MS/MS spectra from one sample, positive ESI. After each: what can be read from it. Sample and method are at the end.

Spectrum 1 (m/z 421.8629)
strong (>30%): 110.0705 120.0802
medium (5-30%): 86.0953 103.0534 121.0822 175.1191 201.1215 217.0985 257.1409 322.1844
Fragments with one fitting formula: 120.0802 C8H10N+, 110.0705 C5H8N3+, 103.0534 C8H7+, 86.0953 C5H12N+. Commonly read as 120.0802 (phenylalanine immonium), 110.0705 (histidine immonium), though other structures fit. It comes off at 3.1 min.

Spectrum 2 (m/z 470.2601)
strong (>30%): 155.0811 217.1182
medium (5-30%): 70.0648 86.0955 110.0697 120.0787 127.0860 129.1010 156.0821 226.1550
Likely formula C21H35N5O7 ([M+H]+, ion C21H36N5O7+). Class: Polypeptides. This scan alone may not settle the call. Estimated probability 0.90. It comes off at 2.6 min.
Chance of each structure for C21H35N5O7 [M+H]+: 11% CC(C)C(NC(=O)CNC(=O)C1CCCN1)C(=O)N1CCCC1C(=O)NC(C(=O)O)C(C)O (in silico); 5% CC(C)C(NC(=O)C1CCCN1C(=O)CN)C(=O)N1CCCC1C(=O)NC(C(=O)O)C(C)O (in silico); 84% not listed
Fragment ions: 70.0648 = C4H8N+; 86.0955 = C5H12N+; 127.0860 = C6H11N2O+; 129.1010 = C6H13N2O+; 155.0811 = C7H11N2O2+; 217.1182 = C9H17N2O4+

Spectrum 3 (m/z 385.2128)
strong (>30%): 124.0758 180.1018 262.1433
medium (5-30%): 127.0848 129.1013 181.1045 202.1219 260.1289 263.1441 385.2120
Fragments with one fitting formula: 124.0758 C7H10NO+. It comes off at 2.9 min.

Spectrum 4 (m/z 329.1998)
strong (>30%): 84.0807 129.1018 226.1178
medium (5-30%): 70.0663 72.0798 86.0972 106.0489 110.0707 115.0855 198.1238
Fragments with one fitting formula: 129.1018 C6H13N2O+, 115.0855 C5H11N2O+, 110.0707 C5H8N3+, 106.0489 C3H8NO3+, 84.0807 C5H10N+, 72.0798 C4H10N+. Commonly read as 110.0707 (histidine immonium), 84.0807 (lysine or pipecolate immonium), though other structures fit. It comes off at 2.5 min.

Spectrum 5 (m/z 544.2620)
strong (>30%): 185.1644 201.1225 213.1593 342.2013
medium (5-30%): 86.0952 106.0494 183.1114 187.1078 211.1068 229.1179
Fragments with one fitting formula: 106.0494 C3H8NO3+. It comes off at 2.8 min.

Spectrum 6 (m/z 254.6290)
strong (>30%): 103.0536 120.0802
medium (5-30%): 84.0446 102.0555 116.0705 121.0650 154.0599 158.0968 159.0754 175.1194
Unknown. It comes off at 1.1 min.

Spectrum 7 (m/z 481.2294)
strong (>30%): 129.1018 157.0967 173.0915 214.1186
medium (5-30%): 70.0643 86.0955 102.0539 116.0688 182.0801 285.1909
Fragments with one fitting formula: 173.0915 C7H13N2O3+, 157.0967 C7H13N2O2+, 129.1018 C6H13N2O+, 102.0539 C4H8NO2+, 86.0955 C5H12N+, 70.0643 C4H8N+. Commonly read as 86.0955 (leucine or isoleucine immonium), 70.0643 (proline immonium), though other structures fit. Tentative formulas, best first: C22H33N4O8+ (93% of fragment height). It comes off at 2.7 min.

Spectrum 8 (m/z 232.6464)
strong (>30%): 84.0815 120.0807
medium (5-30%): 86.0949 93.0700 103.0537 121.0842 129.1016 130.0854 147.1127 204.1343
No confident match or formula. It comes off at 2.6 min.

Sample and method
Sample origin: Acinonyx jubatus
Mass spectrometer: maXis
Preparation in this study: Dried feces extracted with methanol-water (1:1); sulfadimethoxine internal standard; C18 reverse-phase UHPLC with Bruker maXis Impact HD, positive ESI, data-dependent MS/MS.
Sample: time: DAY 17; health: healthy; method: C18 positive ESI maXis; material: feces
Project: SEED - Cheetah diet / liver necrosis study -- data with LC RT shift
